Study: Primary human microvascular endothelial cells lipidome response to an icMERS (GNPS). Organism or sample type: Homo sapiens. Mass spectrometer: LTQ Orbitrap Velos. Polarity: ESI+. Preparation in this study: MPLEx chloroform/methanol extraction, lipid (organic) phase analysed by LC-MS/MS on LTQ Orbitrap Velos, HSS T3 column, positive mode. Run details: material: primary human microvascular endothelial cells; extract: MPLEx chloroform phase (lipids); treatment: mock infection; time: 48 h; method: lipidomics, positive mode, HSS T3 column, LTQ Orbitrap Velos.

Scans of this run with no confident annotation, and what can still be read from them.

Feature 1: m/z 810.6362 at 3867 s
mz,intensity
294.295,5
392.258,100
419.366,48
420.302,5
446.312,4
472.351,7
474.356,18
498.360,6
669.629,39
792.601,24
Tentative composition C47H89NO7P+. Class: Glycerophospholipids. Estimated probability 0.68.
Peaks:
- 669.629 C42H86O3P+
- 792.601 C47H85O7P+•

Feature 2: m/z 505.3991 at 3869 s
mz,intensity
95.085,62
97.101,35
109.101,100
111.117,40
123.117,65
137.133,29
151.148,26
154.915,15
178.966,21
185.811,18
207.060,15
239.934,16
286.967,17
Likely siloxane background ion. This scan alone may not settle the call. Estimated probability 0.93.

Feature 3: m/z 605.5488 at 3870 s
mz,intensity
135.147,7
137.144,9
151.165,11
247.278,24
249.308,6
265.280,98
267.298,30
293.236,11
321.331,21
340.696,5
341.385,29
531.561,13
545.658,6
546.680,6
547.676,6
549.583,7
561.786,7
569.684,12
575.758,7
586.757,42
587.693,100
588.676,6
Composition C39H73O4+; not identified further. This scan alone may not settle the call.

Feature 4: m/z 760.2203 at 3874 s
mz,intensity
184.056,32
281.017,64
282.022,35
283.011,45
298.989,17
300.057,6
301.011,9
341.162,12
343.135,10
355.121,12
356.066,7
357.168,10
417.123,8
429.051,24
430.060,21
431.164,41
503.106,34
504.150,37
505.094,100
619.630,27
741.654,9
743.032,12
Likely siloxane background ion. This scan alone may not settle the call. Estimated probability 0.93.

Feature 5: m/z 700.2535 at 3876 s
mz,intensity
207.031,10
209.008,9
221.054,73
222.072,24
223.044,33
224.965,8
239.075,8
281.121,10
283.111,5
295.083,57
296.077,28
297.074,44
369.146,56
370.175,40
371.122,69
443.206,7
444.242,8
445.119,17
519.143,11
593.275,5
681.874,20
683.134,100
Likely siloxane background ion. This scan alone may not settle the call. Estimated probability 0.93.

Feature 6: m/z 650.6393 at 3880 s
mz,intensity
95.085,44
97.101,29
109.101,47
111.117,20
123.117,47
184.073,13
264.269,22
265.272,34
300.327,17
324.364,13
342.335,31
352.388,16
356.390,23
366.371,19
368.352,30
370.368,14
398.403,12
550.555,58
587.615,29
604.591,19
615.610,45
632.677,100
By mass alone: 123.117 C9H15+, 111.117 C8H15+, 109.101 C8H13+, 97.101 C7H13+, 95.085 C7H11+. No confident formula. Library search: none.

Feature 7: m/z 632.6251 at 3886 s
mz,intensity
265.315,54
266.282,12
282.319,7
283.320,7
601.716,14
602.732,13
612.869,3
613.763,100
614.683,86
Likely inorganic or metal-containing ion. Estimated probability 0.80.

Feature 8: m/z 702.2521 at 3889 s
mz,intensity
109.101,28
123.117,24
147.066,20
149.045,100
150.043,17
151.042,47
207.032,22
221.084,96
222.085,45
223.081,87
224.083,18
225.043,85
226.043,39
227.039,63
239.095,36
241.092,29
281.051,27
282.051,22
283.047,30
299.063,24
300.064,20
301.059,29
By mass alone: 123.117 C9H15+, 109.101 C8H13+. No confident formula. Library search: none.

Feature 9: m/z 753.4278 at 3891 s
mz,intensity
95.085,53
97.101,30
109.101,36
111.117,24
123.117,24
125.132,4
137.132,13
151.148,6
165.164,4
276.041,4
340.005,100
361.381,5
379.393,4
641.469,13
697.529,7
By mass alone: 151.148 C11H19+, 137.132 C10H17+, 123.117 C9H15+, 111.117 C8H15+, 109.101 C8H13+, 97.101 C7H13+, 95.085 C7H11+. No confident formula. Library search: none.

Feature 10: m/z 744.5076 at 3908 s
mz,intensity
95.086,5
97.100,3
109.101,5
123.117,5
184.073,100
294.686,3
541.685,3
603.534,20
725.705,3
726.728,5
By mass alone: 123.117 C9H15+, 95.086 C7H11+. No confident formula. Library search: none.

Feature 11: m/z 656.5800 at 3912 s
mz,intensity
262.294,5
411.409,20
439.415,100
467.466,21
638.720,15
Tentative composition C39H78NO6+. This scan alone may not settle the call. Estimated probability 0.70.
Peaks:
- 439.415 C28H55O3+

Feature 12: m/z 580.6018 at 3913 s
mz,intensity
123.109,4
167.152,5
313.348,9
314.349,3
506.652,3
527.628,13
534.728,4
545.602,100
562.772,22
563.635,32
Tentative composition C38H78NO2+. This scan alone may not settle the call. Some main peaks are unassigned, so the spectrum may be mixed.

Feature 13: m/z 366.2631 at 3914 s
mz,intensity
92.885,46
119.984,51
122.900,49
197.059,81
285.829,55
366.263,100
Tentative composition C21H36NO4+. This scan alone may not settle the call.

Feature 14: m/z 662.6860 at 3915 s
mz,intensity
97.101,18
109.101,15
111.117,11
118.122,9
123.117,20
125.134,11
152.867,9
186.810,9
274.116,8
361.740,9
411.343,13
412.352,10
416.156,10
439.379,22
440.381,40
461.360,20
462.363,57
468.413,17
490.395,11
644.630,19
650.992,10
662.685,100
By mass alone: 123.117 C9H15+, 118.122 C6H16NO+, 111.117 C8H15+, 109.101 C8H13+, 97.101 C7H13+. No confident formula. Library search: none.

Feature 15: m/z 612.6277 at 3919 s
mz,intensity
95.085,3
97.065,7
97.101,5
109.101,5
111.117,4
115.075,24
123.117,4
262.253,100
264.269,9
Ranked ion formulas (unconfirmed): C39H82NO3+ (92% of fragment height). If C39H82NO3+: peaks explained: 264.269 C18H34N+, 262.253 C18H32N+, 123.117 C9H15+, 115.075 C6H11O2+, 111.117 C8H15+, 109.101 C8H13+, 97.101 C7H13+, 97.065 C6H9O+. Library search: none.

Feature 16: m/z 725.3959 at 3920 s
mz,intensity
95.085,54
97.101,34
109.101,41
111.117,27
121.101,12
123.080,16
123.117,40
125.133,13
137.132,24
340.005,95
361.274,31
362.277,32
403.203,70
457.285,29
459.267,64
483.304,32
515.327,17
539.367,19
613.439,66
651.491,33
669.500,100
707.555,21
By mass alone: 137.132 C10H17+, 125.133 C9H17+, 123.117 C9H15+, 121.101 C9H13+, 111.117 C8H15+, 109.101 C8H13+, 97.101 C7H13+, 95.085 C7H11+. No confident formula. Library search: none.

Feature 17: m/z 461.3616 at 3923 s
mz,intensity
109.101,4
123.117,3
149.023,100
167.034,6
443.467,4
Tentatively 1-O-decyl 2-O-(9-methyldecyl) benzene-1,2-dicarboxylate, CCCCCCCCCCOC(=O)c1ccccc1C(=O)OCCCCCCCCC(C)C or a related isomer (C29H48O4, [M+H]+). Estimated probability 0.51.
Peaks:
- 149.023 C8H5O3+
- 167.034 C8H7O4+
Candidates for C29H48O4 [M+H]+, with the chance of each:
- 1-O-decyl 2-O-undecyl benzene-1,2-dicarboxylate, CCCCCCCCCCCOC(=O)c1ccccc1C(=O)OCCCCCCCCCC, p=25%
- CCCCCCCCCCCCCCOC(=O)c1ccccc1C(=O)OC(C(C)C)C(C)C, p=4%
- 2-O-heptan-2-yl 1-O-tetradecyl benzene-1,2-dicarboxylate, CCCCCCCCCCCCCCOC(=O)c1ccccc1C(=O)OC(C)CCCCC, p=3%
- 1-O-decyl 2-O-(9-methyldecyl) benzene-1,2-dicarboxylate, CCCCCCCCCCOC(=O)c1ccccc1C(=O)OCCCCCCCCC(C)C, p=3%
- something else, p=65%

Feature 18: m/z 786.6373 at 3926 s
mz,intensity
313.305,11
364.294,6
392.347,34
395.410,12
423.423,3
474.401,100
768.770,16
Composition C45H89NO7P+; not identified further. This scan alone may not settle the call.

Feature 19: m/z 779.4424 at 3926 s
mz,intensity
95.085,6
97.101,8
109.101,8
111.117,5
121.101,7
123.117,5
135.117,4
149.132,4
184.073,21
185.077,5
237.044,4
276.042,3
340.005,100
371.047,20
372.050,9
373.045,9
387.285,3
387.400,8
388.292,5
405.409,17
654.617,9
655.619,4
By mass alone: 123.117 C9H15+, 121.101 C9H13+, 111.117 C8H15+, 109.101 C8H13+, 97.101 C7H13+, 95.085 C7H11+. No confident formula. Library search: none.

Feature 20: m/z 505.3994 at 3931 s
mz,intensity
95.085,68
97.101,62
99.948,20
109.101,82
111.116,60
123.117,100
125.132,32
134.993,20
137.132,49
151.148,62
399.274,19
By mass alone: 151.148 C11H19+, 137.132 C10H17+, 125.132 C9H17+, 123.117 C9H15+, 111.116 C8H15+, 109.101 C8H13+, 97.101 C7H13+, 95.085 C7H11+. No confident formula. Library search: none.

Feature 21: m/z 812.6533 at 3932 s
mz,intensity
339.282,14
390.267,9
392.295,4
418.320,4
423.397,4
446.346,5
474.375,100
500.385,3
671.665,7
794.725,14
Composition C47H91NO7P+; not identified further. This scan alone may not settle the call.

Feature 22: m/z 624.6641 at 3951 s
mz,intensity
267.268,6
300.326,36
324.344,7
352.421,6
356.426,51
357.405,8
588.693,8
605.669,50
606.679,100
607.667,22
Tentative composition C41H86NO2+. This scan alone may not settle the call.
